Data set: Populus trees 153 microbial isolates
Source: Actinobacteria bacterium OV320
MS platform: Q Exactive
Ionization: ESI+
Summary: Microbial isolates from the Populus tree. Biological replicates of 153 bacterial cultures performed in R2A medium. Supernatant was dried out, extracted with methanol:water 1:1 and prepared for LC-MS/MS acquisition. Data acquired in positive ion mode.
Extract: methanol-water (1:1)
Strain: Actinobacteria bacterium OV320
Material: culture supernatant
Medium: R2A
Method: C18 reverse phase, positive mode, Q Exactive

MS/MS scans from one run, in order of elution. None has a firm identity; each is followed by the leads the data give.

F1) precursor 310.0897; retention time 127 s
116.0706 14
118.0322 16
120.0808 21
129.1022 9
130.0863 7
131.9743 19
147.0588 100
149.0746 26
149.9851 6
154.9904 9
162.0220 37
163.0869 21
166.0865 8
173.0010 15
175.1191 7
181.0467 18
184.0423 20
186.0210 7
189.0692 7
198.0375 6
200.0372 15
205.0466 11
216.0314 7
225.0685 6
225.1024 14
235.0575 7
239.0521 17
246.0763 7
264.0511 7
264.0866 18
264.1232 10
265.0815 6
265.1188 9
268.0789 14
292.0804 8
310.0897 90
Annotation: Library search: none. Formula: undetermined. Losses from the precursor: C2H2O to 268.0789, C5H7NO3 to 181.0467. Low-mass fragments fit 120.0808 C8H10N+, 116.0706 C5H10NO2+. Commonly read as 120.0808 (phenylalanine immonium), though other structures fit.

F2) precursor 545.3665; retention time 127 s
100.0393 2
161.1287 4 C7H17N2O2+
168.1021 6 C9H14NO2+
183.1130 5 C9H15N2O2+
185.1287 11 C9H17N2O2+
201.1235 13 C9H17N2O3+
227.1392 2
243.1342 18
267.1342 25
285.1447 4
303.2394 11 C14H31N4O3+
345.2500 10 C16H33N4O4+
367.2345 12 C18H31N4O4+ (C7H18N2O3 lost)
385.2450 86 C18H33N4O5+ (C7H16N2O2 lost)
386.2483 10
427.2556 69 C20H35N4O6+ (C5H14N2O lost)
428.2590 10
545.3662 100 C25H49N6O7+ precursor
Annotation: [M+H]+ of C25H48N6O7; a weak lead is CC(=O)N(O)CCCCCNC(=O)CCC(=O)NCCCCCNC(=O)CCC(=O)N(O)CCCCCN or something close to it. Class: Fatty Acyls.
Structure candidates for C25H48N6O7 [M+H]+, most likely first: CC(=O)N(O)CCCCCNC(=O)CCC(=O)NCCCCCNC(=O)CCC(=O)N(O)CCCCCN, p=0.28; CC(=O)N(O)CCCCCNC(=O)CCC(=O)N(O)CCCCCNC(=O)CCC(=O)NCCCCCN, p=0.12; not listed, p=0.60

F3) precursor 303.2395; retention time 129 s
100.0395 4 C4H6NO2+
102.0551 4 C4H8NO2+
102.0916 3 C5H12NO+
103.1231 8 C5H15N2+
116.0708 6 C5H10NO2+ (C9H21N3O lost)
128.0708 3 C6H10NO2+ (C8H21N3O lost)
128.1072 7 C7H14NO+ (C7H17N3O2 lost)
130.0500 5 C5H8NO3+ (C9H23N3 lost)
132.1021 15 C6H14NO2+ (C8H17N3O lost)
144.0658 5 C6H10NO3+ (C8H21N3 lost)
144.1021 18 C7H14NO2+ (C7H17N3O lost)
148.0606 12
154.0501 10 C7H8NO3+ (C7H23N3 lost)
154.0864 3 C8H12NO2+ (C6H19N3O lost)
158.0968 8 C11H12N+ (C3H19N3O3 lost)
158.1178 4 C8H16NO2+ (C6H15N3O lost)
159.0998 3
168.1022 10
172.0608 4
185.1287 39 C9H17N2O2+ (C5H14N2O lost)
186.0766 3
188.0709 8
200.1284 12 C10H18NO3+ (C4H13N3 lost)
201.1236 21 C9H17N2O3+ (C5H14N2 lost)
205.0974 8
210.1127 4
222.1128 3
228.1235 3
240.1236 8
256.1183 4
257.1496 5
257.1862 7 C13H25N2O3+ (CH6N2 lost)
258.1343 6
263.1396 12
284.1134 4
303.2395 100 C14H31N4O3+ precursor
Annotation: C14H31N4O3+; most likely C14H30N4O3 as [M+H]+. No structure assigned. This scan alone may not settle the call.
Structure candidates for C14H30N4O3 [M+H]+, most likely first: NCCCCCNC(=O)CCC(=O)N(O)CCCCCN (in silico), p=0.17; not listed, p=0.83

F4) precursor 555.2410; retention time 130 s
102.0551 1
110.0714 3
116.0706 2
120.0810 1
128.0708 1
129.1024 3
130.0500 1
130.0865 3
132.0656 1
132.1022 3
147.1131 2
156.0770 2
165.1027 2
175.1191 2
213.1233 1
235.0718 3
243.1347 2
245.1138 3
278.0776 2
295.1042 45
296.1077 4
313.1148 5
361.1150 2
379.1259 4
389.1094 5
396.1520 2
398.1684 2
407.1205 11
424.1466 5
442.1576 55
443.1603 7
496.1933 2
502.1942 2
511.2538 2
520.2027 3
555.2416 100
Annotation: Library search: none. Ranked ion formulas (unconfirmed): C26H34F3N4O6+ 0.10. Low-mass fragments fit 132.1022 C6H14NO2+, 130.0865 C6H12NO2+.

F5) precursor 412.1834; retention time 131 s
110.0714 1
112.0871 4 C5H10N3+
116.0708 4 C5H10NO2+
120.0808 1
129.1023 1 C6H13N2O+
130.0864 2 C6H12NO2+
132.0657 1
157.1089 1
158.0926 1 C6H12N3O2+
166.0866 1 C9H12NO2+
169.1339 1
175.1192 31 C6H15N4O2+
176.1227 1
178.0866 1
197.1288 2 C10H17N2O2+
211.1445 1
236.0922 1 C12H14NO4+ (C5H12N4O3 lost)
301.1548 1
308.1612 2 C15H22N3O4+ (C2H4N2O3 lost)
316.1302 1 C16H18N3O4+ (CH8N2O3 lost)
333.1566 2 C16H21N4O4+ (CH5NO3 lost)
334.1405 2 C16H20N3O5+ (CH6N2O2 lost)
335.1240 2 C16H19N2O6+ (CH7N3O lost)
350.1837 1 C16H24N5O4+ (CH2O3 lost)
351.1669 6 C16H23N4O5+ (CH3NO2 lost)
352.1507 2 C16H22N3O6+ (CH4N2O lost)
353.1354 2 C16H21N2O7+ (CH5N3 lost)
360.1197 2
368.1938 5 C16H26N5O5+ (CO2 lost)
370.1611 1
377.1462 7 C17H21N4O6+ (H2O + NH3 lost)
378.1492 1
394.1733 3 C17H24N5O6+ (H2O lost)
395.1568 23 C17H23N4O7+ (NH3 lost)
396.1602 3
412.1833 100 C17H26N5O7+ precursor
Annotation: C17H26N5O7+; most likely C17H25N5O7 as [M+H]+. No structure assigned.

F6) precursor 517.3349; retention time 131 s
100.0394 5 C4H6NO2+
100.0759 10 C5H10NO+
102.0915 10 C5H12NO+
110.0715 8 C5H8N3+
116.0709 6 C5H10NO2+
119.1179 9 C5H15N2O+
120.0810 4 C8H10N+
129.1022 9 C6H13N2O+
130.0500 5 C5H8NO3+
130.0865 11 C6H12NO2+
153.1025 12 C8H13N2O+
154.0865 6 C8H12NO2+
159.0919 5 C10H11N2+
165.1028 6 C9H13N2O+
166.0865 13 C9H12NO2+
175.1194 6 C6H15N4O2+
181.0973 58 C9H13N2O2+
183.1133 5 C9H15N2O2+
199.1079 38 C9H15N2O3+
201.1236 84 C9H17N2O3+
202.1270 6
219.1343 26
251.1032 5
275.1396 5 C15H19N2O3+
283.1293 9
301.1396 5 C13H21N2O6+
316.1507 19 C13H22N3O6+
317.2194 8 C14H29N4O4+
319.2345 82 C14H31N4O4+ (C9H14N2O3 lost)
320.2376 7
399.2250 8 C18H31N4O6+ (C5H14N2O lost)
401.2400 12 C18H33N4O6+ (C5H12N2O lost)
403.2307 6 C16H31N6O6+ (C7H14O lost)
484.3146 5
499.1824 5
517.3354 100 C23H45N6O7+ precursor
Annotation: [M+H]+ of C23H44N6O7; a weak lead is abloxime / IC202C, NCCCCCN(O)C(=O)CCC(=O)NCCCCCN(O)C(=O)CCC(=O)NCCCCC=NO or something close to it.

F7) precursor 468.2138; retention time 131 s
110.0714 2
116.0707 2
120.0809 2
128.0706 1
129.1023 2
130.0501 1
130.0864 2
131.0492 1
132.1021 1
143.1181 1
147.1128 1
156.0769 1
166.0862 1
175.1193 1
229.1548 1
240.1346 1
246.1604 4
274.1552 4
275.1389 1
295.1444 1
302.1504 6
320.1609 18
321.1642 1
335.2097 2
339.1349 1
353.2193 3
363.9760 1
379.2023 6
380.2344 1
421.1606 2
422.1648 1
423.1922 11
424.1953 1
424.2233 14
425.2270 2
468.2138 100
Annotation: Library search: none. Ranked ion formulas (unconfirmed): C25H30N3O6+ 0.37. Losses from the precursor: CO2 to 424.2233, CH3NO to 423.1922. Low-mass fragments fit 147.1128 C6H15N2O2+, 120.0809 C8H10N+, 116.0707 C5H10NO2+.

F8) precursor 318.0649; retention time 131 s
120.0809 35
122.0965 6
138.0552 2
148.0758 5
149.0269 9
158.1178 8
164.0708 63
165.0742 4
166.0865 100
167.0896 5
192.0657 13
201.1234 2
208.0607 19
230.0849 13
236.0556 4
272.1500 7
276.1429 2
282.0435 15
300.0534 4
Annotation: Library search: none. Ranked ion formulas (unconfirmed): C12H16NO7S+ 0.88. The first would be C12H15NO7S as [M+H]+. Assuming C12H16NO7S+: fragment formulas: 300.0534 C12H14NO6S+, 282.0435 C12H12NO5S+, 236.0556 C11H10NO5+, 230.0849 C10H16NO3S+, 208.0607 C10H10NO4+, 192.0657 C10H10NO3+, 166.0865 C9H12NO2+, 164.0708 C9H10NO2+, 149.0269 C5H9O3S+, 148.0758 C9H10NO+, 122.0965 C8H12N+, 120.0809 C8H10N+. Losses from the precursor: 2 H2O to 282.0435.

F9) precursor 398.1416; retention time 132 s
102.0551 1
110.0714 2
116.0707 3 C5H10NO2+
120.0810 1
128.0707 1
129.1023 2
130.0865 1
132.1021 2 C6H14NO2+
156.0770 1
166.0867 1
167.0818 2
168.0295 1
168.0771 1
183.1131 1
214.1052 41 C8H17NNaO4+ (C8H8O5 lost)
215.1090 2
236.0922 3 C12H14NO4+ (C4H11NaO5 lost)
238.1078 1
238.1551 1
239.1139 3 C9H19O7+ (C7H6NNaO2 lost)
240.0984 1
243.1344 1
267.1093 1
282.0977 2 C13H16NO6+ (C3H9NaO3 lost)
282.1816 1
299.0744 3 C11H16NaO8+ (C5H9NO lost)
333.2288 1
353.1702 1
354.1516 4 C15H25NNaO7+ (CO2 lost)
361.2239 1
379.2344 4
380.1824 1
380.2385 2
398.1427 100 C16H25NNaO9+ precursor
Annotation: Ion formula probably C16H25NNaO9+. This scan alone may not settle the call.

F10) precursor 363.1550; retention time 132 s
120.0810 2
130.0865 2
132.1021 2
141.1024 2
152.0569 2
169.0973 2
186.0764 2
197.0923 4 C9H13N2O3+ (C9H10O3 lost)
204.0867 3
221.0925 14 C11H13N2O3+ (C7H10O3 lost)
235.1193 2
249.0874 74 C12H13N2O4+ (C6H10O2 lost)
250.0909 6
263.1033 2
265.1186 2
345.1447 2
363.1554 100 C18H23N2O6+ precursor
Annotation: Ion formula probably C18H23N2O6+.

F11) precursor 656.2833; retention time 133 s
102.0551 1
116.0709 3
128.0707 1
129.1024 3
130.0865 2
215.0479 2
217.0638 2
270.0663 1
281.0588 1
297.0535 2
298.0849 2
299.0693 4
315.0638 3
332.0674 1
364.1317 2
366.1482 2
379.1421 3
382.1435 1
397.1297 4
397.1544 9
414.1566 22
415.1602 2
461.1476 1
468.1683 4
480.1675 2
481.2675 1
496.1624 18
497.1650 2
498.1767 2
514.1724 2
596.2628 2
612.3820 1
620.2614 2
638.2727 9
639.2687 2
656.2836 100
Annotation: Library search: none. Formula: undetermined. Losses from the precursor: H2O to 638.2727. Low-mass fragments fit 130.0865 C6H12NO2+, 116.0709 C5H10NO2+, 102.0551 C4H8NO2+.

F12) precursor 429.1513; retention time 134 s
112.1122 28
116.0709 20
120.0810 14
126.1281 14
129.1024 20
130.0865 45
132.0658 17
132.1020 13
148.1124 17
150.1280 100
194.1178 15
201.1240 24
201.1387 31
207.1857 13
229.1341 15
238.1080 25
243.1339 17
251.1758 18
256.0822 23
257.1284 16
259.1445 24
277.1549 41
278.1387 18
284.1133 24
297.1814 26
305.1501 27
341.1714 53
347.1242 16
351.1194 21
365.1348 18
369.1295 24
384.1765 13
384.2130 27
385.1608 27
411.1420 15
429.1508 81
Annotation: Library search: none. Ranked ion formulas (unconfirmed): C18H25N2O10+ 0.58. The first would be C18H24N2O10 as [M+H]+. Assuming C18H25N2O10+: fragments: 411.1420 C18H23N2O9+, 385.1608 C17H25N2O8+, 369.1295 C16H21N2O8+, 365.1348 C17H21N2O7+, 351.1194 C16H19N2O7+, 347.1242 C17H19N2O6+, 341.1714 C16H25N2O6+, 305.1501 C16H21N2O4+, 297.1814 C15H25N2O4+, 284.1133 C13H18NO6+, 278.1387 C15H20NO4+, 277.1549 C15H21N2O3+, 259.1445 C15H19N2O2+, 257.1284 C15H17N2O2+, 256.0822 C11H14NO6+, 251.1758 C14H23N2O2+, 243.1339 C11H19N2O4+, 238.1080 C12H16NO4+, 229.1341 C14H17N2O+, 201.1387 C13H17N2+, 201.1240 C9H17N2O3+, 194.1178 C11H16NO2+, 150.1280 C10H16N+, 148.1124 C10H14N+, 132.1020 C6H14NO2+, 132.0658 C5H10NO3+, 130.0865 C6H12NO2+, 129.1024 C6H13N2O+, 126.1281 C8H16N+, 120.0810 C8H10N+, 116.0709 C5H10NO2+, 112.1122 C7H14N+. Losses from the precursor: H2O to 411.1420, CO2 to 385.1608, C2H4O2 to 369.1295, CH2O2 + H2O to 365.1348.

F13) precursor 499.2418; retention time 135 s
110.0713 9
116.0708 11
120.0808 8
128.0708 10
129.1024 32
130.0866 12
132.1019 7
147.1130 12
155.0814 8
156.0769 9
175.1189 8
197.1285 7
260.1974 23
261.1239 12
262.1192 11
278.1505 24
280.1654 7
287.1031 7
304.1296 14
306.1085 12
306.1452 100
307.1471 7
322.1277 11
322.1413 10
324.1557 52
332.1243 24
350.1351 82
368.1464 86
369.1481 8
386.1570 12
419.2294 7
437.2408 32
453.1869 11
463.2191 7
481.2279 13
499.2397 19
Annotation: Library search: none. Ranked ion formulas (unconfirmed): C22H35N4O9+ 0.11. Low-mass fragments fit 147.1130 C6H15N2O2+, 130.0866 C6H12NO2+, 120.0808 C8H10N+, 116.0708 C5H10NO2+.

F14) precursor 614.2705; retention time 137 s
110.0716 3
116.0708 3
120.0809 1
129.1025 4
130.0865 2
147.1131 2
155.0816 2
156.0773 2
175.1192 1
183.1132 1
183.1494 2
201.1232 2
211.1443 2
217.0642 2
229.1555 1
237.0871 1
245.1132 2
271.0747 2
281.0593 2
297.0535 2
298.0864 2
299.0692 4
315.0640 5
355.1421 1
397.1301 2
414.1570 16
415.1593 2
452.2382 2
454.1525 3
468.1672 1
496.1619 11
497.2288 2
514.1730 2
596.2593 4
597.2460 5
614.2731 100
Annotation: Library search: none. Ranked ion formulas (unconfirmed): C30H35F3N7O4+ 0.67; C31H40N3O10+ 0.30. The first would be C30H34F3N7O4 as [M+H]+. Assuming C30H35F3N7O4+: main product ions: 597.2460 C30H32F3N6O4+, 596.2593 C30H33F3N7O3+, 454.1525 C28H19F3N3+, 397.1301 C20H18FN4O4+, 245.1132 C16H15F2+, 237.0871 C11H13N2O4+, 229.1555 C11H21N2O3+, 201.1232 C9H17N2O3+, 183.1494 C10H19N2O+, 175.1192 C6H15N4O2+, 155.0816 C7H11N2O2+, 147.1131 C6H15N2O2+, 130.0865 C6H12NO2+, 129.1025 C6H13N2O+, 120.0809 C8H10N+, 116.0708 C5H10NO2+. Losses from the precursor: NH3 to 597.2460, H2O to 596.2593.

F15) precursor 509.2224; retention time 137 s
102.0550 2 C4H8NO2+
110.0714 3 C5H8N3+
112.0871 2 C5H10N3+
116.0708 3 C5H10NO2+
120.0810 5 C8H10N+
128.0708 2 C6H10NO2+
129.1024 5 C6H13N2O+
130.0501 2 C5H8NO3+
130.0864 4 C6H12NO2+
132.0657 1 C5H10NO3+
132.1021 2 C6H14NO2+
147.1130 2 C6H15N2O2+
156.0770 5 C6H10N3O2+
166.0537 1
166.0865 3 C9H12NO2+
175.1190 1 C6H15N4O2+
201.1236 2 C9H17N2O3+
211.1446 2 C11H19N2O2+
213.1237 2 C10H17N2O3+
229.1557 1
235.1195 1
237.1208 2
251.1506 1
265.1157 1
267.0956 3 C10H16N2NaO5+
281.1260 1
283.1278 2
362.1698 4
377.1102 3
378.1122 1
380.1799 19 C16H27N3NaO6+ (C5H7NO3 lost)
381.1839 1
463.2172 1 C20H32N4NaO7+ (CH2O2 lost)
479.2117 2 C20H32N4NaO8+ (CH2O lost)
491.2126 11 C21H32N4NaO8+ (H2O lost)
509.2227 100 C21H34N4NaO9+ precursor
Annotation: C21H34N4NaO9+; most likely C21H34N4O9 as [M+Na]+. No structure assigned.

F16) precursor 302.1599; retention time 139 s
116.0707 5 C5H10NO2+ (C9H14O4 lost)
118.0864 46 C5H12NO2+ (C9H12O4 lost)
128.0707 3
128.1072 3
132.1020 3
138.0551 3
139.0391 17 C7H7O3+ (C7H17NO3 lost)
142.0865 3
144.0657 9 C6H10NO3+ (C8H14O3 lost)
152.0344 17 C7H6NO3+ (C7H18O3 lost)
159.1018 9 C8H15O3+ (C6H9NO3 lost)
167.0341 12
173.0811 7 C8H13O4+ (C6H11NO2 lost)
174.0916 12 C11H12NO+ (C3H12O5 lost)
182.0450 67
183.0484 5
185.0447 5 C8H9O5+ (C6H15NO lost)
192.1021 7 C11H14NO2+ (C3H10O4 lost)
200.0919 37 C9H14NO4+ (C5H10O2 lost)
210.1126 3
211.1442 4
212.1436 11
218.1026 42 C9H16NO5+ (C5H8O lost)
220.0971 15 C12H14NO3+ (C2H10O3 lost)
222.1281 5
238.1077 100 C12H16NO4+ (C2H8O2 lost)
239.1112 7
240.1385 22
241.1418 8
256.1182 37 C12H18NO5+ (C2H6O lost)
261.1236 5
266.1025 5
284.0774 5
284.1133 17
284.1493 6 C14H22NO5+ (H2O lost)
302.1591 47 C14H24NO6+ precursor
Annotation: Ion formula probably C14H24NO6+. This scan alone may not settle the call.
